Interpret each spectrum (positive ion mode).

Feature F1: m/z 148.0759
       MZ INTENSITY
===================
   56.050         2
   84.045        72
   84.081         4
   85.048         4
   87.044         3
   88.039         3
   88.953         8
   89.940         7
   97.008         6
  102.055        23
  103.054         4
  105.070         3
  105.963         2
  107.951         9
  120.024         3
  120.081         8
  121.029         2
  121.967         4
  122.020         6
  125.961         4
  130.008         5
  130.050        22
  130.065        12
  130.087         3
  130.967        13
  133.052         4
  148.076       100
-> Precursor loses H2O to 130.065, CO to 120.081. Fragment formulas: 130.065 C9H8N+, 120.081 C8H10N+, 105.070 C8H9+, 103.054 C8H7+, 84.045 C4H6NO+. C9H10NO+; most likely C9H9NO as [M+H]+. No structure assigned. Observed at 63 s.
Candidates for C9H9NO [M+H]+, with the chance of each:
  3-methyl-2-oxindole, CC1C(O)=Nc2ccccc21 (0.13)
  something else (0.87)

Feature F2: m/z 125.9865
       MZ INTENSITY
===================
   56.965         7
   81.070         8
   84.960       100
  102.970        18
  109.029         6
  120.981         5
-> Reads as calcium adduct ion (CaC3H4NO2+). Observed at 55 s.

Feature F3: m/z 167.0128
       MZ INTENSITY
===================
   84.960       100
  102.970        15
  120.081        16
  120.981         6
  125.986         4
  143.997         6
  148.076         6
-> Reads as calcium adduct ion (CaC5H7N2O2+). Observed at 63 s.

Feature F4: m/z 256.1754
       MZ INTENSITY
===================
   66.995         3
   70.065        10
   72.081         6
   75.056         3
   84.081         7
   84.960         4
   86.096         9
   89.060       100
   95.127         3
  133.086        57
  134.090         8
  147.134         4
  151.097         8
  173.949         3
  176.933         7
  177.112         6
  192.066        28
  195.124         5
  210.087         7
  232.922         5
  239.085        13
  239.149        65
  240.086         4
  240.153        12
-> Precursor loses NH3 to 239.149. [M+NH4]+ of C10H22O6, probably pentaethylene glycol, OCCOCCOCCOCCOCCO. Observed at 59 s.
Candidates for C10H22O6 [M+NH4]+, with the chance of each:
  pentaethylene glycol, OCCOCCOCCOCCOCCO (0.87)
  something else (0.13)

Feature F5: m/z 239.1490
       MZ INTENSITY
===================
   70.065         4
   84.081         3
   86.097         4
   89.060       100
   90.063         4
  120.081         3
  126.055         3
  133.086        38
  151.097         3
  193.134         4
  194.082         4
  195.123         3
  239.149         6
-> Tentatively pentaethylene glycol, OCCOCCOCCOCCOCCO or a related isomer (C10H22O6, [M+H]+). A better scan would help confirm this. Observed at 56 s.
Candidates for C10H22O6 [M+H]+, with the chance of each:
  pentaethylene glycol, OCCOCCOCCOCCOCCO (0.40)
  something else (0.60)

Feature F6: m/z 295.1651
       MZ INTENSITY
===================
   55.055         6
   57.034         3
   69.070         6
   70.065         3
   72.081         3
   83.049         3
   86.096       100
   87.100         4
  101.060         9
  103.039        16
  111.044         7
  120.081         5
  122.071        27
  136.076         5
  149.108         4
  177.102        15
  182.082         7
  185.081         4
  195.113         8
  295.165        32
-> [M+H]+ of C15H22N2O4; probably Ile-Tyr, CCC(C)C(N)C(=O)NC(Cc1ccc(O)cc1)C(=O)O or a near isomer. Observed at 62 s.
Candidates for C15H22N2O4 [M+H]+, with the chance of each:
  H-Leu-Tyr-OH, CC(C)CC(N)C(=O)NC(Cc1ccc(O)cc1)C(=O)O (0.17)
  Ile-Tyr, CCC(C)C(N)C(=O)NC(Cc1ccc(O)cc1)C(=O)O (0.10)
  something else (0.73)

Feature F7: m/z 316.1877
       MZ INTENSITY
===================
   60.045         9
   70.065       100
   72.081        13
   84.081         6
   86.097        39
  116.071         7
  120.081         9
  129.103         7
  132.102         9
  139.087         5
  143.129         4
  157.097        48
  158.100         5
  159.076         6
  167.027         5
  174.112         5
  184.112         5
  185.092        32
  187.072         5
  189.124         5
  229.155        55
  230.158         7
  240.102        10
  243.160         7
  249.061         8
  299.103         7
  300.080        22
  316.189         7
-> Tentatively Ser-Pro-Ile, CCC(C)C(NC(=O)C1CCCN1C(=O)C(N)CO)C(=O)O or a related isomer (C14H25N3O5, [M+H]+). Observed at 61 s.
Candidates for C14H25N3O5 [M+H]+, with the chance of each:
  Ser-Pro-Ile, CCC(C)C(NC(=O)C1CCCN1C(=O)C(N)CO)C(=O)O (0.53)
  Ser-Pro-Leu, CC(C)CC(NC(=O)C1CCCN1C(=O)C(N)CO)C(=O)O (0.10)
  something else (0.37)

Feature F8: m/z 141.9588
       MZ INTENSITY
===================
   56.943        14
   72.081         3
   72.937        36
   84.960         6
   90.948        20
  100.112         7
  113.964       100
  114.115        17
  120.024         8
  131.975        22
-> Likely inorganic or metal-containing ion. Observed at 66 s.

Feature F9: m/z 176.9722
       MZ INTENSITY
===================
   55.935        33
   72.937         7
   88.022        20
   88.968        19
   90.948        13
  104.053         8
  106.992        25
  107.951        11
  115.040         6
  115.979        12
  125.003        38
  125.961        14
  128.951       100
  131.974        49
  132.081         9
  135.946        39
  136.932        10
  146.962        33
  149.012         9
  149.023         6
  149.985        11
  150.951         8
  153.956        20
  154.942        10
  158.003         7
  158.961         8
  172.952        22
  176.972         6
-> Likely inorganic or metal-containing ion. Observed at 65 s.

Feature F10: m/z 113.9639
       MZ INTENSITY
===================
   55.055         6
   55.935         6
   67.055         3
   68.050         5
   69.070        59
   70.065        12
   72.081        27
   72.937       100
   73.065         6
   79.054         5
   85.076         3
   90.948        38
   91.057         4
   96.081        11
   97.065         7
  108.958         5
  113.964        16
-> Reads as iron adduct ion (FeC2H4NO+). A better scan would help confirm this. Observed at 57 s.

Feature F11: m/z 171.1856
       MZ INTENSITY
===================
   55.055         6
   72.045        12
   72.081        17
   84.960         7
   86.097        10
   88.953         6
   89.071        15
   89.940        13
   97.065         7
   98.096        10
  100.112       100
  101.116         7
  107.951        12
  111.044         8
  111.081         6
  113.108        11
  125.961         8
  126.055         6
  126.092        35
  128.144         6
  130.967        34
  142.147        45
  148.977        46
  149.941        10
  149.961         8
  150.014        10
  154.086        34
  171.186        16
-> Fragments: 113.108 C6H13N2+, 100.112 C6H14N+, 98.096 C6H12N+, 72.081 C4H10N+. C10H23N2+; most likely C10H22N2 as [M+H]+. No structure assigned. Observed at 56 s.

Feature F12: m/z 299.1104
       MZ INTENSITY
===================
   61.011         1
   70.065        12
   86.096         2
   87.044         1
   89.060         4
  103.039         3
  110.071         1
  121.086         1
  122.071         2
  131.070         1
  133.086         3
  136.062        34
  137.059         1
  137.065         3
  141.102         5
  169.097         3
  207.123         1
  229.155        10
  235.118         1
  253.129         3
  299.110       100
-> By mass alone: 141.102 C7H13N2O+, 136.062 C5H6N5+, 133.086 C6H13O3+, 89.060 C4H9O2+, 70.065 C4H8N+. Observed at 63 s.

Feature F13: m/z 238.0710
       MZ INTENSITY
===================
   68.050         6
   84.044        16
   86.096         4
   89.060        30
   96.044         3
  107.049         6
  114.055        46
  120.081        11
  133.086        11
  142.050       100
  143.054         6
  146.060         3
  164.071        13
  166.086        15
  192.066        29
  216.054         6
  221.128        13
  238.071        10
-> Precursor loses CH2O2 to 192.066, C2H2O3 to 164.071. [M+H]+ of C11H11NO5; best candidate, uncertain: O=C(CN1C(=O)CCC1C(=O)O)c1ccco1. Observed at 62 s.
Candidates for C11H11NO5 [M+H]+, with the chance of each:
  O=C(CN1C(=O)CCC1C(=O)O)c1ccco1 (0.68)
  something else (0.32)

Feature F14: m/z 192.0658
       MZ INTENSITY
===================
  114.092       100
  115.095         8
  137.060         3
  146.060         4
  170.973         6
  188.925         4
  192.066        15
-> Composition C10H10NO3+; not identified further. A better scan would help confirm this. Some main peaks are unassigned, so the spectrum may be mixed. Observed at 60 s.

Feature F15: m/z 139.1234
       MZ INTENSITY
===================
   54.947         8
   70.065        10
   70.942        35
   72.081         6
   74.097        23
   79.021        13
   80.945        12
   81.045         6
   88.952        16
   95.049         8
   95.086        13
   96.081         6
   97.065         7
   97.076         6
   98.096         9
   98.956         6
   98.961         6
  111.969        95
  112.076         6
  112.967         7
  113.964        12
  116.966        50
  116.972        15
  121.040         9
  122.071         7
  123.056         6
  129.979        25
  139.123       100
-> Tentative composition C8H15N2+. The call may need more than this one scan. Some main peaks are unassigned, so the spectrum may be mixed. Observed at 57 s.

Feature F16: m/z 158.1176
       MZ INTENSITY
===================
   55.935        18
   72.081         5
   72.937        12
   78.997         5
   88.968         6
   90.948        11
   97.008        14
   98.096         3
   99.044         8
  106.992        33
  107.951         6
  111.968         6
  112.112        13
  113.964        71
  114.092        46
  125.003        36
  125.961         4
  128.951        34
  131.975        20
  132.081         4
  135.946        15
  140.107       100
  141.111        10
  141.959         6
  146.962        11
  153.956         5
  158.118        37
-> Precursor loses H2O to 140.107, CH2O2 to 112.112. Peaks explained: 140.107 C8H14NO+, 114.092 C6H12NO+. Composition C8H16NO2+; not identified further. Some main peaks are unassigned, so the spectrum may be mixed. Observed at 60 s.

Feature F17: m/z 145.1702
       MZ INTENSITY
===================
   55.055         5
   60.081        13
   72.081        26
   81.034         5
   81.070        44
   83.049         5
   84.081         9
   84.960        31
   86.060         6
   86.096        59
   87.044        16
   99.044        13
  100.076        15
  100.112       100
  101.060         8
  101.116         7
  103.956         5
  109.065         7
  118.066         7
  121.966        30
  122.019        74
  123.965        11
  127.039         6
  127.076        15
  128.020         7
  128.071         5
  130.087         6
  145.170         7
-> Precursor loses C2H7N to 100.112, C3H9N to 86.096. C8H21N2+; most likely C8H20N2 as [M+H]+. No structure assigned. Some main peaks are unassigned, so the spectrum may be mixed. Observed at 54 s.

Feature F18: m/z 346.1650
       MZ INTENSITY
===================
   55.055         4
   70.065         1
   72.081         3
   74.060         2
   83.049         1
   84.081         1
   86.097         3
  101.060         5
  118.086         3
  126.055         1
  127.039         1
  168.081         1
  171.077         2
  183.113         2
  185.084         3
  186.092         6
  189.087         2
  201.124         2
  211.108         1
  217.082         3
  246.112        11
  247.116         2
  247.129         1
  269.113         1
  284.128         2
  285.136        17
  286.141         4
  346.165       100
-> Tentative composition C19H24NO5+. A better scan would help confirm this. Observed at 57 s.

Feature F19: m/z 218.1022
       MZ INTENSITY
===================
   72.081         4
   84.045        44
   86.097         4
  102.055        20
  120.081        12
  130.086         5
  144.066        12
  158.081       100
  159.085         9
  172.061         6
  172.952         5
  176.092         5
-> Precursor loses C2H4O2 to 158.081. Fragments: 158.081 C7H12NO3+, 102.055 C4H8NO2+, 84.045 C4H6NO+. [M+H]+ of C9H15NO5; best candidate, uncertain: 4-acetamido-5-ethoxy-5-oxopentanoic acid, CCOC(=O)C(CCC(=O)O)NC(C)=O. Observed at 66 s.
Candidates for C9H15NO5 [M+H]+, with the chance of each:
  4-acetamido-5-ethoxy-5-oxopentanoic acid, CCOC(=O)C(CCC(=O)O)NC(C)=O (0.63)
  2-(butanoylamino)pentanedioic acid, CCCC(=O)NC(CCC(=O)O)C(=O)O (0.04)
  2-acetamido-5-ethoxy-5-oxopentanoic acid, CCOC(=O)CCC(NC(C)=O)C(=O)O (0.04)
  something else (0.29)

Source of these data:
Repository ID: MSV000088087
